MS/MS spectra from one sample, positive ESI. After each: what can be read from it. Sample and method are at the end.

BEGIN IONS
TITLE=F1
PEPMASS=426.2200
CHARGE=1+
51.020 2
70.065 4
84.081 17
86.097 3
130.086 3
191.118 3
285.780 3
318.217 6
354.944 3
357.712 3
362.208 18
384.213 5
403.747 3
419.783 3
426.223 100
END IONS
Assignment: Ion formula probably C24H32N3O2S+. Elutes at 2.1 min.

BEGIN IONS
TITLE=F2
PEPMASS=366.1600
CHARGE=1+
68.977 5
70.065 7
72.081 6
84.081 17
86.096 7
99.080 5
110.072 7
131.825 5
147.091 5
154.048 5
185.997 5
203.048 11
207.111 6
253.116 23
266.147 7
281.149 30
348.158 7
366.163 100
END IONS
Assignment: By mass alone: 86.096 C5H12N+, 84.081 C5H10N+, 72.081 C4H10N+, 70.065 C4H8N+. No formula scored well. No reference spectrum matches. Elutes at 2.1 min.

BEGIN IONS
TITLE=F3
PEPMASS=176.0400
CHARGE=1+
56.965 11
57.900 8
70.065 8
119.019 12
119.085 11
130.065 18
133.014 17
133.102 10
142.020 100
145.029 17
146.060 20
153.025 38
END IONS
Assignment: By mass alone: 130.065 C9H8N+. No formula scored well. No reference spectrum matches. Elutes at 1.7 min.

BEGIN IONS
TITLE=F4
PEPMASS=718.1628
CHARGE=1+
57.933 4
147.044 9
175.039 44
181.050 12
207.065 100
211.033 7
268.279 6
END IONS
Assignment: Formula candidates: C32H32NO18+ 0.10. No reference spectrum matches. Elutes at 2.0 min.

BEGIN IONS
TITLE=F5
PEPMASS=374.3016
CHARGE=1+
57.970 6
72.081 63 C4H10N+
84.081 10 C5H10N+
86.097 12 C5H12N+
102.068 7
114.066 10 C4H8N3O+
181.049 10 C9H9O4+ loss of C10H31N3
182.052 30
286.201 100 C15H28NO4+ loss of C4H12N2
357.275 69 C19H37N2O4+ loss of NH3
358.278 8
374.301 63 C19H40N3O4+ (precursor)
END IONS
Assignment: Ion C19H40N3O4+, likely [M+H]+ of C19H39N3O4; structure open. Elutes at 2.2 min.
Structure candidates for C19H39N3O4 [M+H]+, most likely first: NCCCCNCCCNC(=O)CCCCCCCC(=O)OCCCO (in silico): 0.09 | NCCCCNCCCNC(=O)CC(O)CCCCCCCCC(=O)O (in silico): 0.04 | other: 0.87

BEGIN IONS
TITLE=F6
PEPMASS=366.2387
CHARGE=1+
50.945 3
70.066 4 C4H8N+
72.081 6 C4H10N+
86.096 6 C5H12N+
100.076 38 C5H10NO+
113.931 4
114.091 5 C6H12NO+
120.081 4 C8H10N+
137.060 27 C8H9O2+
144.054 4
170.042 5
236.128 100 C13H18NO3+ loss of C6H14N2O
237.736 5
266.148 24
267.095 9
323.212 4
366.239 95 C19H32N3O4+ (precursor)
END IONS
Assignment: Ion C19H32N3O4+, likely [M+H]+ of C19H31N3O4; structure open. Elutes at 1.9 min.
Structure candidates for C19H31N3O4 [M+H]+, most likely first: COc1cc(CCC(=O)NCCCNCCCCNC(C)=O)ccc1O (in silico): 0.13 | COc1cc(CCC(=O)NCCCCNCCCNC(C)=O)ccc1O (in silico): 0.04 | other: 0.83

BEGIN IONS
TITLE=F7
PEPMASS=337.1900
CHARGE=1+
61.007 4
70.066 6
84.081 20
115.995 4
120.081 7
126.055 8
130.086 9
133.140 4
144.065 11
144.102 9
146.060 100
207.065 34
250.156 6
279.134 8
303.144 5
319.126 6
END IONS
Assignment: By mass alone: 144.102 C7H14NO2+, 144.065 C6H10NO3+, 130.086 C6H12NO2+, 126.055 C6H8NO2+, 120.081 C8H10N+, 84.081 C5H10N+, 70.066 C4H8N+. No formula scored well. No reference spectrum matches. Elutes at 2.2 min.

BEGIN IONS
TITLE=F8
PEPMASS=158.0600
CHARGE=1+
60.036 4
97.007 13
106.992 10
112.076 6
125.003 30
130.065 100 C9H8N+ indolylmethyl (quinolinium)
131.069 7
131.085 5
143.073 9
158.060 75 C10H8NO+ (precursor)
END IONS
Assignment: Likely Indole-3-acetic acid, O=C(O)Cc1c[nH]c2ccccc12 (C10H9NO2, [M+H-H2O]+). Elutes at 2.1 min.
Structure candidates for C10H9NO2 [M+H-H2O]+, most likely first: Indole-3-acetic acid, O=C(O)Cc1c[nH]c2ccccc12: 0.79 | other: 0.21

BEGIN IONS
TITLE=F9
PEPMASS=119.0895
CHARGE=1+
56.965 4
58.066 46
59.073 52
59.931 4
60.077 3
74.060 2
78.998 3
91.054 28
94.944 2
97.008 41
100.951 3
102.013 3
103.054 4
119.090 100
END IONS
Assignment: No formula scored well. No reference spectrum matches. Elutes at 1.8 min.

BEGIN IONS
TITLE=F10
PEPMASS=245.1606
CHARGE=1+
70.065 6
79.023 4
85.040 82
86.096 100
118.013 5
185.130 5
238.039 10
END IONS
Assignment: Formula candidates: C10H21N4O3+ 0.65. Top candidate: [M+H]+ of C10H20N4O3. Assuming C10H21N4O3+: fragment formulas: 185.130 C9H17N2O2+, 86.096 C5H12N+, 85.040 C3H5N2O+, 70.065 C4H8N+. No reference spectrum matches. Elutes at 2.0 min.

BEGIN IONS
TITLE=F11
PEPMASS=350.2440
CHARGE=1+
84.081 6 C5H10N+
107.049 12 C7H7O+
128.107 7 C7H14NO+
142.938 3
149.060 5 C9H9O2+
206.118 100 C12H16NO2+ loss of C7H16N2O
207.121 3
350.244 68 C19H32N3O3+ (precursor)
END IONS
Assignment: Ion C19H32N3O3+, likely [M+H]+ of C19H31N3O3; structure open. Elutes at 2.2 min.
Structure candidates for C19H31N3O3 [M+H]+, most likely first: CCC(=O)NCCCCNCCCNC(=O)CCc1ccc(O)cc1 (in silico): 0.17 | other: 0.83

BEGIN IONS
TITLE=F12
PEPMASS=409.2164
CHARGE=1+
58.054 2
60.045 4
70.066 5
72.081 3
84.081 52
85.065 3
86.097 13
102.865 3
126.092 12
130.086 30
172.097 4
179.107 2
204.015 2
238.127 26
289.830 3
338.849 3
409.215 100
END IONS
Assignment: By mass alone: 172.097 C8H14NO3+, 130.086 C6H12NO2+, 126.092 C7H12NO+, 86.097 C5H12N+, 85.065 C5H9O+, 84.081 C5H10N+, 72.081 C4H10N+, 70.066 C4H8N+. Formula candidates: C21H33N2O4S+ 0.10. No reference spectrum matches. Elutes at 2.2 min.

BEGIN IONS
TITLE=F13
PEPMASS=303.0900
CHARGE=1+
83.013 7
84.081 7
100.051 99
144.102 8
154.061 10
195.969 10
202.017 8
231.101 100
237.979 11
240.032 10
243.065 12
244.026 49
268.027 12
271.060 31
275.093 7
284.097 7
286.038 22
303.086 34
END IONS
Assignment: By mass alone: 100.051 C3H6N3O+, 84.081 C5H10N+, 83.013 C4H3O2+. No formula scored well. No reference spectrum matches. Elutes at 1.9 min.

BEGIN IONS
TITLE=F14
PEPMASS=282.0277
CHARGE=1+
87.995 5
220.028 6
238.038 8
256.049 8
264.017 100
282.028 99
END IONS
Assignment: Likely metal adduct ion. Elutes at 1.6 min.

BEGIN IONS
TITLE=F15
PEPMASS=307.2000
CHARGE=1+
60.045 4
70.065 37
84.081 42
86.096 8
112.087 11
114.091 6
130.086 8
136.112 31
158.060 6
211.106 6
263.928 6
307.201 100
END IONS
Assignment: By mass alone: 136.112 C9H14N+, 130.086 C6H12NO2+, 114.091 C6H12NO+, 112.087 C5H10N3+, 86.096 C5H12N+, 84.081 C5H10N+, 70.065 C4H8N+. No formula scored well. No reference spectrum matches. Elutes at 2.0 min.

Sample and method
Sample origin: Mus musculus
Instrument: Q Exactive
Study design: Male C57BL/6N mice were immunized with heat-killed Mycobacterium vaccae or vehicle, then kept under normal light:dark cycles or chronic disruption of rhythms, with some exposed to social defeat. Fecal metabolomes were profiled by LC-MS/MS on days -1, 48 and 62 to test effects of immunization and rhythm disruption.
Strain: C57BL/6N
Method: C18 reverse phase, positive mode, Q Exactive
Social defeat: SD
Setting: normal light:dark cycle
Material: feces
Latitude and longitude as deposited: 40.10 N, 107.25 W
Treatment: vehicle (borate-buffered saline)
Time: day 62
Dataset: ONR Primary - Stool
